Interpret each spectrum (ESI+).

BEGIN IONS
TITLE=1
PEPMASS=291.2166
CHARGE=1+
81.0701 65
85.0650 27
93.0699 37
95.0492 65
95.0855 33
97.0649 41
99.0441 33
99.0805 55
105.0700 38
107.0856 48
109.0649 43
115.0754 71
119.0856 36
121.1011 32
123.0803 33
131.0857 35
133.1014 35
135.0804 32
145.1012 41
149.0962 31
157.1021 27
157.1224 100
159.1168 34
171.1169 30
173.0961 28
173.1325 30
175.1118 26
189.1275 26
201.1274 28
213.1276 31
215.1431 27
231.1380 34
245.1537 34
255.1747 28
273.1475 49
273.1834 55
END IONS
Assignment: C15H31O5+; most likely C15H30O5 as [M+H]+. No structure assigned. (p = 0.81). Observed at 7.6 min.
Peak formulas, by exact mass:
  81.0701 C6H9+
  85.0650 C5H9O+
  93.0699 C7H9+
  95.0492 C6H7O+
  95.0855 C7H11+
  97.0649 C6H9O+
  99.0441 C5H7O2+
  99.0805 C6H11O+
  105.0700 C8H9+
  107.0856 C8H11+
  109.0649 C7H9O+
  115.0754 C6H11O2+
  119.0856 C9H11+
  123.0803 C8H11O+
  131.0857 C10H11+
  133.1014 C10H13+
  135.0804 C9H11O+
  145.1012 C11H13+
  149.0962 C10H13O+
  157.1021 C12H13+
  157.1224 C9H17O2+
  159.1168 C12H15+
  173.1325 C13H17+
  175.1118 C12H15O+
  189.1275 C13H17O+

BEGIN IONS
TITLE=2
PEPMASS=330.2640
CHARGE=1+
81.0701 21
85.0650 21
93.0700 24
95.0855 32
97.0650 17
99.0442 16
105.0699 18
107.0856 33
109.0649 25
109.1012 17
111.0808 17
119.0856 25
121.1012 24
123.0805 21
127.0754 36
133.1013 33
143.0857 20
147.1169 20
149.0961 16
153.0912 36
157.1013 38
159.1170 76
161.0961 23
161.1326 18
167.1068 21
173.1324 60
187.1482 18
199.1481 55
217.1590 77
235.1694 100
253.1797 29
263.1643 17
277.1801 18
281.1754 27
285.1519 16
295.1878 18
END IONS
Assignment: C18H36NO4+; most likely C18H32O4 as [M+NH4]+. No structure assigned. (p = 0.88). Observed at 7.8 min.
Peak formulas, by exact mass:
  81.0701 C6H9+
  85.0650 C5H9O+
  93.0700 C7H9+
  95.0855 C7H11+
  97.0650 C6H9O+
  99.0442 C5H7O2+
  105.0699 C8H9+
  107.0856 C8H11+
  109.0649 C7H9O+
  109.1012 C8H13+
  111.0808 C7H11O+
  119.0856 C9H11+
  123.0805 C8H11O+
  127.0754 C7H11O2+
  133.1013 C10H13+
  143.0857 C11H11+
  147.1169 C11H15+
  149.0961 C10H13O+
  153.0912 C9H13O2+
  157.1013 C12H13+
  159.1170 C12H15+
  161.0961 C11H13O+
  161.1326 C12H17+
  167.1068 C10H15O2+
  173.1324 C13H17+
  199.1481 C15H19+
  217.1590 C15H21O+
  235.1694 C15H23O2+ (C3H13NO2 lost)
  253.1797 C15H25O3+ (C3H11NO lost)

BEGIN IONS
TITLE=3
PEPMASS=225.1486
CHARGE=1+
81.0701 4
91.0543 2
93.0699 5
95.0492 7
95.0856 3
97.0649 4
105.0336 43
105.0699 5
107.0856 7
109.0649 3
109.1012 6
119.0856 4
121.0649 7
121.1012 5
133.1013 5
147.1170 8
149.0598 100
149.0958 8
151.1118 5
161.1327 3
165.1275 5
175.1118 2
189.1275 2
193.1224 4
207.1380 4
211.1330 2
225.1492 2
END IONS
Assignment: C13H21O3+; most likely C13H20O3 as [M+H]+. No structure assigned. Much of the strong signal is not assigned to this ion. Observed at 7.7 min.

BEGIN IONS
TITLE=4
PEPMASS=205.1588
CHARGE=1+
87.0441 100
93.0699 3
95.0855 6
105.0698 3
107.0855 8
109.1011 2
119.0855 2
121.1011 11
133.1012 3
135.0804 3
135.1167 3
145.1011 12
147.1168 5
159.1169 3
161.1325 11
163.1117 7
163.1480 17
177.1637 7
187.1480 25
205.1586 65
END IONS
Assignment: The ion is C14H21O+. Observed at 7.4 min.

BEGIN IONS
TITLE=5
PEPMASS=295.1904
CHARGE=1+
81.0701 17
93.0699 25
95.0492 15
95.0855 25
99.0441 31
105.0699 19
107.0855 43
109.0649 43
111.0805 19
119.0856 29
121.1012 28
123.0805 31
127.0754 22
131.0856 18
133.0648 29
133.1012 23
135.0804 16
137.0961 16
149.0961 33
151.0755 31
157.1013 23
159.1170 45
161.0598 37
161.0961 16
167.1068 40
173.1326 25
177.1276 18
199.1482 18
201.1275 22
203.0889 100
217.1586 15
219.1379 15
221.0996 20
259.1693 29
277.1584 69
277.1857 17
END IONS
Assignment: C17H27O4+; most likely C17H26O4 as [M+H]+. No structure assigned. (p = 0.84). Observed at 7.4 min.
Peak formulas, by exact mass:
  81.0701 C6H9+
  93.0699 C7H9+
  95.0492 C6H7O+
  95.0855 C7H11+
  99.0441 C5H7O2+
  105.0699 C8H9+
  107.0855 C8H11+
  109.0649 C7H9O+
  111.0805 C7H11O+
  119.0856 C9H11+
  123.0805 C8H11O+
  127.0754 C7H11O2+
  131.0856 C10H11+
  133.0648 C9H9O+
  133.1012 C10H13+
  135.0804 C9H11O+
  137.0961 C9H13O+
  149.0961 C10H13O+
  151.0755 C9H11O2+
  157.1013 C12H13+
  159.1170 C12H15+
  161.0598 C10H9O2+
  161.0961 C11H13O+
  167.1068 C10H15O2+
  173.1326 C13H17+
  177.1276 C12H17O+
  199.1482 C15H19+ (C2H8O4 lost)
  201.1275 C14H17O+ (C3H10O3 lost)
  217.1586 C15H21O+ (C2H6O3 lost)
  219.1379 C14H19O2+ (C3H8O2 lost)
  259.1693 C17H23O2+ (2 H2O lost)

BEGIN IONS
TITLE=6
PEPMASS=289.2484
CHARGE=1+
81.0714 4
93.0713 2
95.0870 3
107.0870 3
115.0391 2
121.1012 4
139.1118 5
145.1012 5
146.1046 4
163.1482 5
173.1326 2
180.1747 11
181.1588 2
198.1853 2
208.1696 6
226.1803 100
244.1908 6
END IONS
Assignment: Ion formula probably C15H33N2O3+. (p = 0.61). Observed at 7.5 min.
Peak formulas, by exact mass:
  139.1118 C9H15O+
  145.1012 C11H13+
  163.1482 C12H19+
  180.1747 C12H22N+
  208.1696 C13H22NO+ (C2H11NO2 lost)
  226.1803 C13H24NO2+ (C2H9NO lost)
  244.1908 C13H26NO3+ (C2H7N lost)

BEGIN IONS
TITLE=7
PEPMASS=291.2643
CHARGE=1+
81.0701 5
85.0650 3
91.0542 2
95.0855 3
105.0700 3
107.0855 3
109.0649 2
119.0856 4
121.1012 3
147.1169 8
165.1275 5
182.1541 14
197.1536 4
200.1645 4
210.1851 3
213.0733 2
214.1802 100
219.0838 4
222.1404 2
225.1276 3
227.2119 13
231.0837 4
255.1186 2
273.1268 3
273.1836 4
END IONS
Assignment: Fragments with one fitting formula: 81.0701 C6H9+. Tentative formulas, best first: C15H35N2O3+ (score 0.12, explains 62%). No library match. Observed at 7.8 min.

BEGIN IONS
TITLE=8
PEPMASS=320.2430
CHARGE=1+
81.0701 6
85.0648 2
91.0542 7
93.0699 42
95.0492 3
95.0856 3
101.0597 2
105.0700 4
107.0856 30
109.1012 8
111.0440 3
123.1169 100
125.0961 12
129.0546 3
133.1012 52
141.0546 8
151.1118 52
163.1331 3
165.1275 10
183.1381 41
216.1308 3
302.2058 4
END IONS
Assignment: C16H34NO5+; most likely C16H30O5 as [M+NH4]+. No structure assigned. (p = 0.89). Observed at 7.5 min.
Peak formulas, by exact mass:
  81.0701 C6H9+
  91.0542 C7H7+
  93.0699 C7H9+
  107.0856 C8H11+
  109.1012 C8H13+
  123.1169 C9H15+
  125.0961 C8H13O+
  133.1012 C10H13+
  141.0546 C7H9O3+
  151.1118 C10H15O+
  165.1275 C11H17O+

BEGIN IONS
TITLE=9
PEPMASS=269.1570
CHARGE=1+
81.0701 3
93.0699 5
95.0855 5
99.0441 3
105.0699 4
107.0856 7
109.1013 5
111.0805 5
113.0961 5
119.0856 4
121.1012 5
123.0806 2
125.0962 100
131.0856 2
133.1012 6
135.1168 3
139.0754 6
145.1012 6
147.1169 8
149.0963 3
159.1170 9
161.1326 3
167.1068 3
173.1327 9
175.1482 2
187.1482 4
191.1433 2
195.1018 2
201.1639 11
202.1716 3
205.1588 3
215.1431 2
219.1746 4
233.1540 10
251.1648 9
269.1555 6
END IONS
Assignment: C15H25O2S+; most likely C15H24O2S as [M+H]+. No structure assigned. (p = 0.71). Observed at 7.7 min.
Peak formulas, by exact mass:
  93.0699 C7H9+
  95.0855 C7H11+
  107.0856 C8H11+
  109.1013 C8H13+
  111.0805 C7H11O+
  113.0961 C7H13O+
  119.0856 C9H11+
  125.0962 C8H13O+
  133.1012 C10H13+
  139.0754 C8H11O2+
  145.1012 C11H13+
  147.1169 C11H15+
  159.1170 C12H15+
  173.1327 C13H17+ (C2H8O2S lost)
  201.1639 C15H21+ (H4O2S lost)
  219.1746 C15H23O+ (H2OS lost)
  233.1540 C15H21O2+ (H4S lost)
  269.1555 C15H25O2S+ (precursor)

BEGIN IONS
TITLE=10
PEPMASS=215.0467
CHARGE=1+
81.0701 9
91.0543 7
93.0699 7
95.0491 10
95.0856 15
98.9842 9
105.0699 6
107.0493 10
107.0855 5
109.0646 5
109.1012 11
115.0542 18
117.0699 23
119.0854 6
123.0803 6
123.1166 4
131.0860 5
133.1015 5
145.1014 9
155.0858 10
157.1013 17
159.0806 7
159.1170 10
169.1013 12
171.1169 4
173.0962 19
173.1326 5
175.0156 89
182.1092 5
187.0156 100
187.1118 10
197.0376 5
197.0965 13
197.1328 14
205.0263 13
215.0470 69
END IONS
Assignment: C9H12O4P+; most likely C9H11O4P as [M+H]+. No structure assigned. (p = 0.88). Observed at 7.7 min.
Peak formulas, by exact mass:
  81.0701 C6H9+
  91.0543 C7H7+
  93.0699 C7H9+
  95.0491 C6H7O+
  95.0856 C7H11+
  98.9842 H4O4P+
  105.0699 C8H9+
  107.0493 C7H7O+
  107.0855 C8H11+
  109.0646 C7H9O+
  115.0542 C9H7+ (H5O4P lost)
  117.0699 C9H9+ (H3PO4 lost)
  119.0854 C9H11+ (HO4P lost)
  123.0803 C8H11O+ (CHO3P lost)
  175.0156 C6H8O4P+ (C3H4 lost)
  187.0156 C7H8O4P+ (C2H4 lost)
  215.0470 C9H12O4P+ (precursor)

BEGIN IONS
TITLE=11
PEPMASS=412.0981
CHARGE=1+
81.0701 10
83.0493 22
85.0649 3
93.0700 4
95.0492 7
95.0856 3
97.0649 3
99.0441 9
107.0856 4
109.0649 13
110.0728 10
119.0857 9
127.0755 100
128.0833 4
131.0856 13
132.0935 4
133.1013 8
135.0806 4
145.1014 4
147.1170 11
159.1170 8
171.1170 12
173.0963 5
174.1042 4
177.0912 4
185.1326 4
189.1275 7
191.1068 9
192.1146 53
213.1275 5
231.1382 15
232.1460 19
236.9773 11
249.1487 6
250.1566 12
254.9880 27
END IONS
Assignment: Fragments with one fitting formula: 171.1170 C13H15+, 159.1170 C12H15+, 147.1170 C11H15+, 133.1013 C10H13+, 131.0856 C10H11+, 127.0755 C7H11O2+, 119.0857 C9H11+, 109.0649 C7H9O+, 99.0441 C5H7O2+, 95.0492 C6H7O+, 83.0493 C5H7O+, 81.0701 C6H9+. Tentative formulas, best first: C12H24NNaO11P+ (score 0.15, explains 96%); C19H23ClNO5S+ (score 0.10, explains 100%). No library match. Observed at 7.6 min.

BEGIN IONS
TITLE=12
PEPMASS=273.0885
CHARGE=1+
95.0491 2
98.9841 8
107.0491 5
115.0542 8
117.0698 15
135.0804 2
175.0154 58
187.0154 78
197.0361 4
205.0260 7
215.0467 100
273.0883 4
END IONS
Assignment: Ion formula probably C12H18O5P+. (p = 0.78). Observed at 7.5 min.
Peak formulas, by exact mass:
  98.9841 H4O4P+
  107.0491 C7H7O+
  115.0542 C9H7+
  117.0698 C9H9+
  175.0154 C6H8O4P+ (C6H10O lost)
  187.0154 C7H8O4P+ (C5H10O lost)
  205.0260 C7H10O5P+ (C5H8 lost)
  215.0467 C9H12O4P+ (C3H6O lost)
  273.0883 C12H18O5P+ (precursor)

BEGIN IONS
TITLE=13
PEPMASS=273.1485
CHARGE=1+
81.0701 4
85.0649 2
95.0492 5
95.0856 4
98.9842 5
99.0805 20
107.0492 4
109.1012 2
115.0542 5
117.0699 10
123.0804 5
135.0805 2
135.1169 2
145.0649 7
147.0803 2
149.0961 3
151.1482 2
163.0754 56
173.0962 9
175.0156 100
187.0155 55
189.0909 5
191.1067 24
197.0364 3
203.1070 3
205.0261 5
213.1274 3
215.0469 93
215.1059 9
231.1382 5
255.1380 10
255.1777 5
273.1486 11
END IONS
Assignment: The ion is C17H21O3+. This scan alone may not settle the call. Much of the strong signal is not assigned to this ion. Observed at 7.7 min.

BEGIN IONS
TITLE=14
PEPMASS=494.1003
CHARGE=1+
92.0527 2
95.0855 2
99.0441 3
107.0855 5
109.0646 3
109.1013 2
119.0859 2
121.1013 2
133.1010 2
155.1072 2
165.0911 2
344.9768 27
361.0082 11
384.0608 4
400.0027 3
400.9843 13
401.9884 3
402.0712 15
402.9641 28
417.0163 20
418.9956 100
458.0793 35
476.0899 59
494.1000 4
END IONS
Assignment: Losses from the precursor: H2O to 476.0899, 2 H2O to 458.0793. Fragments with one fitting formula: 107.0855 C8H11+. No formula scored well. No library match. Observed at 7.6 min.

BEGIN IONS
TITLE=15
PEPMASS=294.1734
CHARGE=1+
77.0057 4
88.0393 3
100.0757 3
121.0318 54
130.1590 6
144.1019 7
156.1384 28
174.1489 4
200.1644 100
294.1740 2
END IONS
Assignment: C13H28NO4S+; most likely C13H27NO4S as [M+H]+. No structure assigned. (p = 0.85). Observed at 7.3 min.
Peak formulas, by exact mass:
  121.0318 C4H9O2S+
  130.1590 C8H20N+
  144.1019 C7H14NO2+
  156.1384 C9H18NO+
  174.1489 C9H20NO2+
  200.1644 C11H22NO2+ (C2H6O2S lost)
  294.1740 C13H28NO4S+ (precursor)

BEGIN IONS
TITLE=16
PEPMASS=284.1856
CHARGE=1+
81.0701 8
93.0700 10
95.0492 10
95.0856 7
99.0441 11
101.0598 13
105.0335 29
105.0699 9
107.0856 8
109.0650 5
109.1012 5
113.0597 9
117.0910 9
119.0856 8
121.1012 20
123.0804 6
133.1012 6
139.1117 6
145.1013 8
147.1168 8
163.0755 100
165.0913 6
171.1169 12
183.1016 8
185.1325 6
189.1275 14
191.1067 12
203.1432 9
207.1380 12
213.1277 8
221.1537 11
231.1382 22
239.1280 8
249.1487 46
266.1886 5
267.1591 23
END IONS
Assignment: C15H26NO4+; most likely C15H22O4 as [M+NH4]+. No structure assigned. (p = 0.97). Observed at 7.7 min.
Peak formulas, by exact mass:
  81.0701 C6H9+
  93.0700 C7H9+
  95.0492 C6H7O+
  95.0856 C7H11+
  99.0441 C5H7O2+
  101.0598 C5H9O2+
  105.0335 C7H5O+
  105.0699 C8H9+
  107.0856 C8H11+
  109.0650 C7H9O+
  109.1012 C8H13+
  113.0597 C6H9O2+
  117.0910 C6H13O2+
  119.0856 C9H11+
  123.0804 C8H11O+
  133.1012 C10H13+
  139.1117 C9H15O+
  145.1013 C11H13+
  147.1168 C11H15+
  165.0913 C10H13O2+
  171.1169 C13H15+
  183.1016 C10H15O3+
  185.1325 C14H17+ (CH9NO4 lost)
  189.1275 C13H17O+ (C2H9NO3 lost)
  191.1067 C12H15O2+ (C3H11NO2 lost)
  203.1432 C14H19O+ (CH7NO3 lost)
  207.1380 C13H19O2+ (C2H7NO2 lost)
  213.1277 C15H17O+ (H9NO3 lost)
  221.1537 C14H21O2+ (CH5NO2 lost)
  231.1382 C15H19O2+ (2 H2O + NH3 lost)
  239.1280 C13H19O4+ (C2H7N lost)
  249.1487 C15H21O3+ (H2O + NH3 lost)
  267.1591 C15H23O4+ (NH3 lost)

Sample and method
Source given for the study: environmental samples
MS platform: Q Exactive
Study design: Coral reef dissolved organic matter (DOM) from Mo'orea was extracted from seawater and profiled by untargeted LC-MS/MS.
Material: seawater DOM (PPL extract)
Setting: coral reef, Mo'orea
Method: Q Exactive LC-MS/MS, PPL extract
Project: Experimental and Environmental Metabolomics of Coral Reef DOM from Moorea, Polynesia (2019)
